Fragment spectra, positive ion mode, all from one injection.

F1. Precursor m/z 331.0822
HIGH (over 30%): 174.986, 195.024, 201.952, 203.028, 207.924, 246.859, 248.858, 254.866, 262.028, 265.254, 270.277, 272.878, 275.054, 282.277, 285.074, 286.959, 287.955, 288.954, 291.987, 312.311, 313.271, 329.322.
Best ion formula, uncertain: C17H15O7+. Some main peaks are unassigned, so the spectrum may be mixed. Elutes at 3.5 min.

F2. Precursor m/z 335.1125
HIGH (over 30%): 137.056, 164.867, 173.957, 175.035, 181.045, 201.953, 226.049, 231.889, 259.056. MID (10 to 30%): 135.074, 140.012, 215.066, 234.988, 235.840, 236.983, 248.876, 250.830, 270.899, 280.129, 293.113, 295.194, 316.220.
Best ion formula, uncertain: C17H19O7+. Some main peaks are unassigned, so the spectrum may be mixed. Elutes at 3.7 min.

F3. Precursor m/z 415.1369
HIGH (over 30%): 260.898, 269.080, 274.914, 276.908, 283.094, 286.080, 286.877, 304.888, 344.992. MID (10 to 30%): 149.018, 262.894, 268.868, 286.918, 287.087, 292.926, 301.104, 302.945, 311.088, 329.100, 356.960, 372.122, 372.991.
Best ion formula, uncertain: C20H24NaO8+. Some main peaks are unassigned, so the spectrum may be mixed. Elutes at 5.7 min.

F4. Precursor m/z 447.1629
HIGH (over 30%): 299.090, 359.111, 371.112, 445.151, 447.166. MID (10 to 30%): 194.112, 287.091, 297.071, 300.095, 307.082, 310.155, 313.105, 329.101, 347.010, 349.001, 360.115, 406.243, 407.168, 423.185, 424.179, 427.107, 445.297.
Best ion formula, uncertain: C21H28NaO9+. Elutes at 5.9 min.

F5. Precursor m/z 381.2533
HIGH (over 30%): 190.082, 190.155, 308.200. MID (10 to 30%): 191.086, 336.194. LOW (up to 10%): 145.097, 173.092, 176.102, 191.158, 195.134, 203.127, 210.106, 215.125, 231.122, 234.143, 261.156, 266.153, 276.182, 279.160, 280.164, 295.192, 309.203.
Ion formula C24H33N2O2+; adduct and structure open. Some main peaks are unassigned, so the spectrum may be mixed. Elutes at 6.1 min.

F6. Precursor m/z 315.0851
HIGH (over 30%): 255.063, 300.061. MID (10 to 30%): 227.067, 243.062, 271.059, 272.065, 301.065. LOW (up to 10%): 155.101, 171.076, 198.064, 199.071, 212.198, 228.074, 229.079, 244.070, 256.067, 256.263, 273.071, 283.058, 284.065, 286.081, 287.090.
C17H15O6+; most likely C17H14O6 as [M+H]+. No structure assigned. Elutes at 6.5 min.

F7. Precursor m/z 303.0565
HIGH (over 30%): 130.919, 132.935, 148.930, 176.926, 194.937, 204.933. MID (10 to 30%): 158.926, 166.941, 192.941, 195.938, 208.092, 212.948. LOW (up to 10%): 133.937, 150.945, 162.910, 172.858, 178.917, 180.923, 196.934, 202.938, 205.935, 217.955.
Likely inorganic or metal-containing ion. Elutes at 6.6 min.

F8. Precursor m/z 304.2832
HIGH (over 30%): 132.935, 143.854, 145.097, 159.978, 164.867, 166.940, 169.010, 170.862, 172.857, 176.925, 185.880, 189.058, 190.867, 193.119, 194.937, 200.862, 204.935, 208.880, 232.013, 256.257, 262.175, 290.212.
Ion formula C17H38NO3+; adduct and structure open. This scan alone may not settle the call. Some main peaks are unassigned, so the spectrum may be mixed. Elutes at 7.4 min.

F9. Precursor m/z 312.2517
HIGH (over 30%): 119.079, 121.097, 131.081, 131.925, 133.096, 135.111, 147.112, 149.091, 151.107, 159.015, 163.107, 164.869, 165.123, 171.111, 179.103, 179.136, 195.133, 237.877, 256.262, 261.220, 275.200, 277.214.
Best ion formula, uncertain: C18H34NO3+. This scan alone may not settle the call. Some main peaks are unassigned, so the spectrum may be mixed. Elutes at 7.5 min.

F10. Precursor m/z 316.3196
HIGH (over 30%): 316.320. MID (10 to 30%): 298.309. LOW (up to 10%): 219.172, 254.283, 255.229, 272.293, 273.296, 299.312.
Best ion formula, uncertain: C19H42NO2+. Elutes at 8.0 min.

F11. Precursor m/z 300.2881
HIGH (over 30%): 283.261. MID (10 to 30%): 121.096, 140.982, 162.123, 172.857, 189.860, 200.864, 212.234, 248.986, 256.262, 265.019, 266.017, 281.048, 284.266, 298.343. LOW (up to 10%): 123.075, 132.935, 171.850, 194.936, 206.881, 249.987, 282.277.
Best ion formula, uncertain: C18H38NO2+. Some main peaks are unassigned, so the spectrum may be mixed. Elutes at 8.7 min.

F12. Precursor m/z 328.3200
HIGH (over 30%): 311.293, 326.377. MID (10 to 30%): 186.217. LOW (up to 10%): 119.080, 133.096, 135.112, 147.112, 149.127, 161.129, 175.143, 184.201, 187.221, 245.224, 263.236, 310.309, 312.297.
Best ion formula, uncertain: C20H42NO2+. Some main peaks are unassigned, so the spectrum may be mixed. Elutes at 9.3 min.

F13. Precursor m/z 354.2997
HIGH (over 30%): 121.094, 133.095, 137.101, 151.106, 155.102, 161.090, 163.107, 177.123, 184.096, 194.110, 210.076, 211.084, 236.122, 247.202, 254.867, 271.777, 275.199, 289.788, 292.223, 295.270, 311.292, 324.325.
Best ion formula, uncertain: C21H40NO3+. Some main peaks are unassigned, so the spectrum may be mixed. Elutes at 9.5 min.

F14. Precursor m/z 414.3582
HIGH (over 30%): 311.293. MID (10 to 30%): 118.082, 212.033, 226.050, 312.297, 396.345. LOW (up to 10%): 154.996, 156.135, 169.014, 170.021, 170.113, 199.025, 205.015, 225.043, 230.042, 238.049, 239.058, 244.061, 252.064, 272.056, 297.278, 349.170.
Ion formula C24H48NO4+; adduct and structure open. Elutes at 9.6 min.

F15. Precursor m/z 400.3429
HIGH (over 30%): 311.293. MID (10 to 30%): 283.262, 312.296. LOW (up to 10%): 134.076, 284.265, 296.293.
Best ion formula, uncertain: C23H46NO4+. Elutes at 9.6 min.

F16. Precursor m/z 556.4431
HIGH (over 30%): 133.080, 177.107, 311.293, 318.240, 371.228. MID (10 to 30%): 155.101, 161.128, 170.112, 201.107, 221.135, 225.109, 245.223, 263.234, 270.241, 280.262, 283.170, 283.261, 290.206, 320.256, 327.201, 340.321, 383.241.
Best ion formula, uncertain: C28H62NO9+. Some main peaks are unassigned, so the spectrum may be mixed. Elutes at 9.7 min.

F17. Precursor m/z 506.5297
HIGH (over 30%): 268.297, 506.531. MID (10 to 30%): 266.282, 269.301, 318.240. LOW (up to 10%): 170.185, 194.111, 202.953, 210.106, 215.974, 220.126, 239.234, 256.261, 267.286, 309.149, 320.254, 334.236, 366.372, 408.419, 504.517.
Best ion formula, uncertain: C34H68NO+. Elutes at 9.8 min.

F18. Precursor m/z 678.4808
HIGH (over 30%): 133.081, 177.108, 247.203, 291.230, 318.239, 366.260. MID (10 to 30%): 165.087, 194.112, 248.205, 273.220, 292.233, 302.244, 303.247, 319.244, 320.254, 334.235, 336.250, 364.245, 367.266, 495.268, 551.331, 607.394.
Best ion formula, uncertain: C35H68NO11+. Elutes at 9.9 min.

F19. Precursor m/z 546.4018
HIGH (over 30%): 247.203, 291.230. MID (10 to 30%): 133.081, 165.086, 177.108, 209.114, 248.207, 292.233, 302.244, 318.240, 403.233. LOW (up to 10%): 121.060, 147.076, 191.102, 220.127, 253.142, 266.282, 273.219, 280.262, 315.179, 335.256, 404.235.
Ion formula C29H56NO8+; adduct and structure open. Some main peaks are unassigned, so the spectrum may be mixed. Elutes at 10.1 min.

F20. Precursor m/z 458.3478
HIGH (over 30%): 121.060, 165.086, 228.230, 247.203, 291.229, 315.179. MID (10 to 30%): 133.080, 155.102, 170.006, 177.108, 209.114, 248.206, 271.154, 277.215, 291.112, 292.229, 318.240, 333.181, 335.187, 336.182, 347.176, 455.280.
Best ion formula, uncertain: C25H48NO6+. The call may need more than this one scan. Some main peaks are unassigned, so the spectrum may be mixed. Elutes at 10.2 min.

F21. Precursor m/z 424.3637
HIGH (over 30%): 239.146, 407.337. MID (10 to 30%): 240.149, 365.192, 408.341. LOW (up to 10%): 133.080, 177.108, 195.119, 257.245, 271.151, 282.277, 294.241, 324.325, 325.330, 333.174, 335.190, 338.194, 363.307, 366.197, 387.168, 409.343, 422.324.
Likely Laureth-5, CCCCCCCCCCCCOCCOCCOCCOCCOCCO or a close isomer (C22H46O6, [M+NH4]+). Elutes at 10.5 min.

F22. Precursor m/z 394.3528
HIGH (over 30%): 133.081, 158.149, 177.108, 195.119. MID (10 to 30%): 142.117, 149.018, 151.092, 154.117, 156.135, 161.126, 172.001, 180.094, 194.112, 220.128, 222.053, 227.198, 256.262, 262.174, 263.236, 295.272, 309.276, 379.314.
Best ion formula, uncertain: C21H48NO5+. Some main peaks are unassigned, so the spectrum may be mixed. Elutes at 10.9 min.

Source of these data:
Species: Aspergillus terreus
Acquired on: impact II
Strain: NIH2624
Medium: AF6
Method: impact II
Dataset: Aspergillus terreus NIH2624 in different media
Tags: Aspergillus terreus NIH2624, Aspergillus
